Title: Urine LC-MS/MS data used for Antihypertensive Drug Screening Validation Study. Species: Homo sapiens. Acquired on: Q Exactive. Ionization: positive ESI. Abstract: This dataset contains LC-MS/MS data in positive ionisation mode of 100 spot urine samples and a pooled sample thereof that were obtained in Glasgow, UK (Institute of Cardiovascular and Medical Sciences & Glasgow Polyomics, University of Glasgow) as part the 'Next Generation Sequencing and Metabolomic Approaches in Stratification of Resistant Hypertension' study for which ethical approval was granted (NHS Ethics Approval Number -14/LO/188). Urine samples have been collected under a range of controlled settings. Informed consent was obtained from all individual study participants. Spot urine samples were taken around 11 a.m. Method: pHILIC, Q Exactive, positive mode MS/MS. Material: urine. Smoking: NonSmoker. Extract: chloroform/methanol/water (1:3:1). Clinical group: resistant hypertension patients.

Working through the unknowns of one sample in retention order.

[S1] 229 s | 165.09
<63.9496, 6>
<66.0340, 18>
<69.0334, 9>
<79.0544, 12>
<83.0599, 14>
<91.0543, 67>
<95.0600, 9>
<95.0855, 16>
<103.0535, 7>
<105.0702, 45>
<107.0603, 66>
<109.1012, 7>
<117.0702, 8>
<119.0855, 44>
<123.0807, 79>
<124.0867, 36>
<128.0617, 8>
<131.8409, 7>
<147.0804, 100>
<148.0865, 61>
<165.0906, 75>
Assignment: Low-mass fragments fit 148.0865 C8H10N3+, 123.0807 C8H11O+, 119.0855 C9H11+, 117.0702 C9H9+, 109.1012 C8H13+, 107.0603 C6H7N2+, 105.0702 C8H9+, 95.0855 C7H11+, 95.0600 C5H7N2+, 91.0543 C7H7+, 79.0544 C6H7+, 69.0334 C4H5O+. Often a marker: 91.0543 (benzyl or tropylium); isomers are possible. No formula scored well. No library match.

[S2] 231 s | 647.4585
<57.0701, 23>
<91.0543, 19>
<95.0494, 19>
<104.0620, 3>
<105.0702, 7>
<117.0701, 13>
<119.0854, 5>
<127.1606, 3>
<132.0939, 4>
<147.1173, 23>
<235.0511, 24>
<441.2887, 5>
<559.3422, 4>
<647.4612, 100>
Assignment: Low-mass fragments fit 147.1173 C11H15+, 119.0854 C9H11+, 117.0701 C9H9+, 105.0702 C8H9+, 95.0494 C6H7O+, 91.0543 C7H7+, 57.0701 C4H9+. Often a marker: 91.0543 (benzyl or tropylium); isomers are possible. No formula scored well. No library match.

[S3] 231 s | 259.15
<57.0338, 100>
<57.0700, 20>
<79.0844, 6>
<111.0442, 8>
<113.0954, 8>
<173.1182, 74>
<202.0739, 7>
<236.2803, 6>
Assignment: Low-mass fragments fit 57.0700 C4H9+, 57.0338 C3H5O+. No formula scored well. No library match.

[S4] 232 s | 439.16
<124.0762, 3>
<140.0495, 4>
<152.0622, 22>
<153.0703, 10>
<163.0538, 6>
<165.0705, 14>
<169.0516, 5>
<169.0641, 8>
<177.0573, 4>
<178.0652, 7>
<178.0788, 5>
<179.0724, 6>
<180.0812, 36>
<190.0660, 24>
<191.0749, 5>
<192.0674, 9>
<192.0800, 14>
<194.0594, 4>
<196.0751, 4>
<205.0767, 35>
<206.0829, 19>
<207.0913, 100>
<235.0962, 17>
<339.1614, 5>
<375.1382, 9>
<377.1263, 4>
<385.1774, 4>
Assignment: Reads as calcium adduct ion (CaC15H31N2O10+).

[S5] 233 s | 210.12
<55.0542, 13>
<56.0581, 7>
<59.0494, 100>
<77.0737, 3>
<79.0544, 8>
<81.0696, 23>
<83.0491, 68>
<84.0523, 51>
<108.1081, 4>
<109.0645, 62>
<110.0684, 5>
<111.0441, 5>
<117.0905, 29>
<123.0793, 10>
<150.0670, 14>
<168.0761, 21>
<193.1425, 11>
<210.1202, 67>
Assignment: Low-mass fragments fit 83.0491 C5H7O+, 81.0696 C6H9+, 59.0494 C3H7O+, 55.0542 C4H7+. No formula scored well. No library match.

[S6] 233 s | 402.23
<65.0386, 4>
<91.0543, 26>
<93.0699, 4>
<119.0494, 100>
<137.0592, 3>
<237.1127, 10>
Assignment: Low-mass fragments fit 91.0543 C7H7+. Often a marker: 91.0543 (benzyl or tropylium); isomers are possible. No formula scored well. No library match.

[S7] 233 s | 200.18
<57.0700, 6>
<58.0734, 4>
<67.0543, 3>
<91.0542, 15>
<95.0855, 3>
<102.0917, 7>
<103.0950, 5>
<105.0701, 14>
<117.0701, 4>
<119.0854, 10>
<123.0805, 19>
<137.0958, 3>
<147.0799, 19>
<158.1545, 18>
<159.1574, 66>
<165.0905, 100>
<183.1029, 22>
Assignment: No formula scored well. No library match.

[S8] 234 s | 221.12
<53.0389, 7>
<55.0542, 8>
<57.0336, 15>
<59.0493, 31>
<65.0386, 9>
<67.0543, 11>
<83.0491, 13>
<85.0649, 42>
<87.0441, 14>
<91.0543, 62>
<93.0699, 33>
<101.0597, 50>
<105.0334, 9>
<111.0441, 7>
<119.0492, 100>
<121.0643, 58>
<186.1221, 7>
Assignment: Low-mass fragments fit 101.0597 C5H9O2+, 87.0441 C4H7O2+, 85.0649 C5H9O+, 59.0493 C3H7O+, 57.0336 C3H5O+, 55.0542 C4H7+. No formula scored well. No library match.

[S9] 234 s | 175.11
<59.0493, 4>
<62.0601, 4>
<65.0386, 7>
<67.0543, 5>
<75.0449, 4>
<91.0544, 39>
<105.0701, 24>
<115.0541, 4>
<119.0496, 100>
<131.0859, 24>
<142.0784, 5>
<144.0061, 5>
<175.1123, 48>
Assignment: Low-mass fragments fit 131.0859 C10H11+, 105.0701 C8H9+, 91.0544 C7H7+, 67.0543 C5H7+, 65.0386 C5H5+. Often a marker: 91.0544 (benzyl or tropylium); isomers are possible. No formula scored well. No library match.

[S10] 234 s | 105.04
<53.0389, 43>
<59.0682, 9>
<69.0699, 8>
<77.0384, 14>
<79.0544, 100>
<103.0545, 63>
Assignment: No formula scored well. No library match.

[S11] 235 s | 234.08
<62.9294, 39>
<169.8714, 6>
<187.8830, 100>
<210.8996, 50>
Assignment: Reads as inorganic or metal-containing ion.

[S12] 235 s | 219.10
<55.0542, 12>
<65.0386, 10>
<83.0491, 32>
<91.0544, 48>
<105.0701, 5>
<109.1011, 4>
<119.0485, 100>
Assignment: Low-mass fragments fit 91.0544 C7H7+, 83.0491 C5H7O+, 65.0386 C5H5+, 55.0542 C4H7+. Often a marker: 91.0544 (benzyl or tropylium); isomers are possible. No formula scored well. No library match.

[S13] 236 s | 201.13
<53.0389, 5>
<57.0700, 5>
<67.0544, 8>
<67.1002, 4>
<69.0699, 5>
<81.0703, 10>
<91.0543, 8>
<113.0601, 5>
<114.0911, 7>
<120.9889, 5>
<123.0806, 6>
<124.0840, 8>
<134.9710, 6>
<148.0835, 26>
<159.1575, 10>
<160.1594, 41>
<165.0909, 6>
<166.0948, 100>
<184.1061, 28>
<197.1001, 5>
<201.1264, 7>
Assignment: Low-mass fragments fit 81.0703 C6H9+, 67.0544 C5H7+, 57.0700 C4H9+. No formula scored well. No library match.

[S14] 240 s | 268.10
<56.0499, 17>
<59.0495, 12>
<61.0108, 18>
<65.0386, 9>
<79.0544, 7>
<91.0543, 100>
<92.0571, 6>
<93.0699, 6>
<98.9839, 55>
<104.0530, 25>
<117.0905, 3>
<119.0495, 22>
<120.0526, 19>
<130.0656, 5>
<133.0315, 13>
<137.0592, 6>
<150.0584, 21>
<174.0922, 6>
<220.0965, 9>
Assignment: Low-mass fragments fit 130.0656 C9H8N+, 93.0699 C7H9+, 91.0543 C7H7+, 79.0544 C6H7+, 65.0386 C5H5+, 59.0495 C3H7O+, 56.0499 C3H6N+. Often a marker: 91.0543 (benzyl or tropylium); isomers are possible. No formula scored well. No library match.

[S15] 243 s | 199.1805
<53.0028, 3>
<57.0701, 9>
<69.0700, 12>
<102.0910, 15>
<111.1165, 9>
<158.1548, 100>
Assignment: Low-mass fragments fit 111.1165 C8H15+, 69.0700 C5H9+, 57.0701 C4H9+. No formula scored well. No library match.

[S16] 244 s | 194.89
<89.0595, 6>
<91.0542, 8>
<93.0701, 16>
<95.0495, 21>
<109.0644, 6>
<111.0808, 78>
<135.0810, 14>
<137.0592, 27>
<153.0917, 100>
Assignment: No formula scored well. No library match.

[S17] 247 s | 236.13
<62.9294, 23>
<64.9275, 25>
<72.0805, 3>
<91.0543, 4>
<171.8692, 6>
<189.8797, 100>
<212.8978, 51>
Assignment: Reads as inorganic or metal-containing ion.

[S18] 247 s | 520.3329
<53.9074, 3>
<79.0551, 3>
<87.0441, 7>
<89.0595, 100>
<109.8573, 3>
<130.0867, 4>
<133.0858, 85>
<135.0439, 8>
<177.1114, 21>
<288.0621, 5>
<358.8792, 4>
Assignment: Low-mass fragments fit 133.0858 C6H13O3+, 89.0595 C4H9O2+, 87.0441 C4H7O2+. Often a marker: 133.0858 (polyethylene glycol unit), 89.0595 (polyethylene glycol unit); isomers are possible. No formula scored well. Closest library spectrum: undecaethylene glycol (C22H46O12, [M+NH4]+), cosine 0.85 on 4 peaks; too weak to name it.

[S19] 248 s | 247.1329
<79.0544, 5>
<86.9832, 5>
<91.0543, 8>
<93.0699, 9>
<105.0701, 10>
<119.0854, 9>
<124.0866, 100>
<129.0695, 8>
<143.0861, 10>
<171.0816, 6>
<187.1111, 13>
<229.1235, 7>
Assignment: Low-mass fragments fit 143.0861 C11H11+, 129.0695 C10H9+, 124.0866 C6H10N3+, 119.0854 C9H11+, 105.0701 C8H9+, 93.0699 C7H9+, 91.0543 C7H7+, 79.0544 C6H7+. No formula scored well. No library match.
